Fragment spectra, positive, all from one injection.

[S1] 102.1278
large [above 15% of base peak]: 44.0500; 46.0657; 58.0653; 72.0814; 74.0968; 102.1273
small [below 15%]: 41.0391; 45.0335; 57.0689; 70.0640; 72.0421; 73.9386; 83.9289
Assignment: Tentatively Triethylamine, CCN(CC)CC or a related isomer (C6H15N, [M+H]+). Likely class: Organonitrogen compounds. RT = 4709 s.
Structure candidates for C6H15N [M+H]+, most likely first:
- Triethylamine, CCN(CC)CC 48%
- something else 52%
Peaks:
- 41.0391: C3H5+
- 44.0500: C2H6N+
- 46.0657: C2H8N+
- 57.0689: C4H9+
- 58.0653: C3H8N+
- 72.0814: C4H10N+
- 74.0968: C4H12N+
- 102.1273: C6H16N+ precursor

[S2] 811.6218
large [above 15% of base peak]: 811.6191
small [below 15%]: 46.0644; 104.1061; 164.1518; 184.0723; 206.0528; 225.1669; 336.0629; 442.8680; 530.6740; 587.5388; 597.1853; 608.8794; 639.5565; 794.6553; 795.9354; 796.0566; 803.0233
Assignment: By mass alone: 104.1061 C5H14NO+, 46.0644 C2H8N+. RT = 4713 s

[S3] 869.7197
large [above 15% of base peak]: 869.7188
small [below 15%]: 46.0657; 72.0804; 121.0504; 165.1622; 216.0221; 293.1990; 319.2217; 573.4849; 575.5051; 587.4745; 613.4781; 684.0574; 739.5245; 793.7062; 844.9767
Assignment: By mass alone: 72.0804 C4H10N+, 46.0657 C2H8N+. RT = 4729 s

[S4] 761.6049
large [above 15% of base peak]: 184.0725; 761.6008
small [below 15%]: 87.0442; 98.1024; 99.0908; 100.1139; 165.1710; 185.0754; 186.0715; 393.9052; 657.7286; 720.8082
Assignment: By mass alone: 99.0908 C5H11N2+, 87.0442 C4H7O2+. RT = 4742 s

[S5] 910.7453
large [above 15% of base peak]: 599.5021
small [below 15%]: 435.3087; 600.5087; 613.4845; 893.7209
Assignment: Ion formula probably C57H100NO7+. RT = 4769 s.
Peaks:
- 599.5021: C39H67O4+
- 600.5087: C39H68O4+•
- 893.7209: C57H97O7+

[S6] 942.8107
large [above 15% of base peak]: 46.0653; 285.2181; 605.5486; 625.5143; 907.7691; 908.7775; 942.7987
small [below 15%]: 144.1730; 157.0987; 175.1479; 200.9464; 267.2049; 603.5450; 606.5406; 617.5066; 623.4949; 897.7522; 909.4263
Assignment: Neutral losses: H2O + NH3 to 907.7691, C2H7N to 897.7522. By mass alone: 46.0653 C2H8N+. RT = 4775 s

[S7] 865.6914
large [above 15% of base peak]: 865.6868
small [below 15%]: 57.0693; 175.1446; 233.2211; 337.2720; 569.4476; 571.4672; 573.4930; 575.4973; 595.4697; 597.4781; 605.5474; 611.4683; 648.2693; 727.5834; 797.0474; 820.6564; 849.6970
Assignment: By mass alone: 57.0693 C4H9+. RT = 4796 s

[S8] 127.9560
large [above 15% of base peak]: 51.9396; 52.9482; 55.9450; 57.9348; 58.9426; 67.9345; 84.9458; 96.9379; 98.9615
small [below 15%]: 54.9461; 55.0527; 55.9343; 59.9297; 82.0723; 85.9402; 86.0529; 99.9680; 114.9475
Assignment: Likely inorganic or metal-containing ion. RT = 4796 s

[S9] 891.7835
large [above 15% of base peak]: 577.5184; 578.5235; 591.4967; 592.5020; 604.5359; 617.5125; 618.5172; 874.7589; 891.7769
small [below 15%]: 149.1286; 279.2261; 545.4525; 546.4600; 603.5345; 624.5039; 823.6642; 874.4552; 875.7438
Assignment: Ion formula C55H104NO7+; adduct and structure open. Likely class: Glycerolipids. The selected precursor is its M+1 isotope peak. RT = 4800 s

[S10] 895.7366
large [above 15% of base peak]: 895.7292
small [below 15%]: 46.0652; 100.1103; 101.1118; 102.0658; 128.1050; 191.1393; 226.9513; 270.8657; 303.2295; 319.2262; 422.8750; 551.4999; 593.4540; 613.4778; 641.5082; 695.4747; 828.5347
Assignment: By mass alone: 102.0658 C3H8N3O+, 46.0652 C2H8N+. RT = 4827 s

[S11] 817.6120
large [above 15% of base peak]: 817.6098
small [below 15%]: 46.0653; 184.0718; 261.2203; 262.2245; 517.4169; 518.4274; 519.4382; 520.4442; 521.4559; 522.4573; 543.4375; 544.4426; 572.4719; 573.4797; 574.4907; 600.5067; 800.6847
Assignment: By mass alone: 46.0653 C2H8N+. RT = 4829 s

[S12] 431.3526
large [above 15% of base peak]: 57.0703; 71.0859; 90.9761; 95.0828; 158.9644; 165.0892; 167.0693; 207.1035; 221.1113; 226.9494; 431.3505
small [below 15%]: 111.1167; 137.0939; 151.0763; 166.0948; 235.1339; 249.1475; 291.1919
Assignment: Ion formula C28H47O3+; adduct and structure open. RT = 4829 s

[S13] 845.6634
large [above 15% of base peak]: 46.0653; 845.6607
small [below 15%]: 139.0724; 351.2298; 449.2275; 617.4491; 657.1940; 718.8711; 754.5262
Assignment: Ion formula probably C53H90NaO6+. This ion alone may not settle the call. RT = 4837 s

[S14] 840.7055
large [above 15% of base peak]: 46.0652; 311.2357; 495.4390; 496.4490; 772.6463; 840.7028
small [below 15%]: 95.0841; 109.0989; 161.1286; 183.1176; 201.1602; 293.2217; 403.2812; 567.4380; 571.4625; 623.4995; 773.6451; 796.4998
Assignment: Ion formula probably C53H94NO6+. RT = 4841 s.
Peaks:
- 311.2357: C22H31O+
- 495.4390: C31H59O4+
- 496.4490: C34H58NO+
- 567.4380: C37H59O4+
- 623.4995: C41H67O4+
- 772.6463: C48H86NO6+
- 773.6451: C52H85O4+
- 840.7028: C53H94NO6+ precursor

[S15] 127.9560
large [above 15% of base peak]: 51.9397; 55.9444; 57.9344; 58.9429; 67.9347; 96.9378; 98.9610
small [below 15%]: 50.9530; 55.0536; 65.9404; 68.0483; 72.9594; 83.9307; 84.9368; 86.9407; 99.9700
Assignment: Likely inorganic or metal-containing ion. RT = 4841 s

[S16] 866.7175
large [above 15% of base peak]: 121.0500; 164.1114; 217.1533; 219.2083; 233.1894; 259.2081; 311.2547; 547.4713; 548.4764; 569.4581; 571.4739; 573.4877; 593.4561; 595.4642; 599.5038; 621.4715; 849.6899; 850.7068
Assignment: Neutral losses: NH3 to 849.6899. RT = 4850 s

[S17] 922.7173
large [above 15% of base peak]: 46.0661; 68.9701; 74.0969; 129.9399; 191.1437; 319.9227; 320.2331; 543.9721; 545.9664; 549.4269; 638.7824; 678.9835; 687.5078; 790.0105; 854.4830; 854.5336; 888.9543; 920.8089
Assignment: By mass alone: 74.0969 C4H12N+. RT = 4872 s

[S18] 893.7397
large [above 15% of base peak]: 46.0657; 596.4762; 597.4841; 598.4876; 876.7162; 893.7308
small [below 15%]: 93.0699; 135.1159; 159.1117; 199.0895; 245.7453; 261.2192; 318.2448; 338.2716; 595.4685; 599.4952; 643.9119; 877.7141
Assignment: Ion formula C57H98NO6+; adduct and structure open. Likely class: Glycerolipids. The selected precursor is its M+1 isotope peak. RT = 4881 s

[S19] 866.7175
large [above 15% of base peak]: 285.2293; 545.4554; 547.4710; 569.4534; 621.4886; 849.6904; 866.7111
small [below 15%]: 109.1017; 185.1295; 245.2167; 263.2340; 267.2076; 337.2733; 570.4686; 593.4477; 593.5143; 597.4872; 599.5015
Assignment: Neutral losses: NH3 to 849.6904. By mass alone: 109.1017 C8H13+. RT = 4885 s

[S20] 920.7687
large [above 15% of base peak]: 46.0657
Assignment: Ion formula probably C59H102NO6+. RT = 4893 s

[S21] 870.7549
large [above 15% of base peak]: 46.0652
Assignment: Ion formula probably C55H100NO6+. Likely class: Glycerolipids. RT = 4908 s

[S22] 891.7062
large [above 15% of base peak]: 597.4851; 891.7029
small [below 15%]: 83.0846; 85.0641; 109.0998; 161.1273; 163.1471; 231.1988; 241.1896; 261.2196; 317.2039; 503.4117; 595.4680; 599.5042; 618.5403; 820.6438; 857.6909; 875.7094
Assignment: By mass alone: 163.1471 C12H19+, 83.0846 C6H11+. RT = 4916 s

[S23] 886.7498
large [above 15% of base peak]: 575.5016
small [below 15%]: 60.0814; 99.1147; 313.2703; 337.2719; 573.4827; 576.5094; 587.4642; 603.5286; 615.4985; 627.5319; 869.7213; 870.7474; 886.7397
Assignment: Ion formula probably C55H100NO7+. RT = 4924 s.
Peaks:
- 337.2719: C21H37O3+
- 575.5016: C37H67O4+
- 587.4642: C37H63O5+
- 615.4985: C39H67O5+
- 627.5319: C41H71O4+
- 869.7213: C55H97O7+
- 886.7397: C55H100NO7+ precursor

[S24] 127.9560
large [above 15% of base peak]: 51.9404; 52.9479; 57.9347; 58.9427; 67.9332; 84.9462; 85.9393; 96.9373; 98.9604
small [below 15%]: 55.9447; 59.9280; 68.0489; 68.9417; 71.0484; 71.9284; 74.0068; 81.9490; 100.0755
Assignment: Likely inorganic or metal-containing ion. RT = 4932 s

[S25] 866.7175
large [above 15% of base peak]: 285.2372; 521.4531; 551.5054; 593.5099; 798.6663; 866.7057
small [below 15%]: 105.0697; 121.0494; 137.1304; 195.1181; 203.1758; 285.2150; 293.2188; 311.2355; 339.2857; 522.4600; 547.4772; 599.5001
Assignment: By mass alone: 105.0697 C8H9+. RT = 4932 s

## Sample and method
Organism: Homo sapiens
Mass spectrometer: 6545 Q-TOF LC/MS
Title: Metabolomics Workbench ST001753 - GNPS Modifying Chromatography Conditions for Improved Unknown Feature Identification in Untargeted Metabolomics
MassIVE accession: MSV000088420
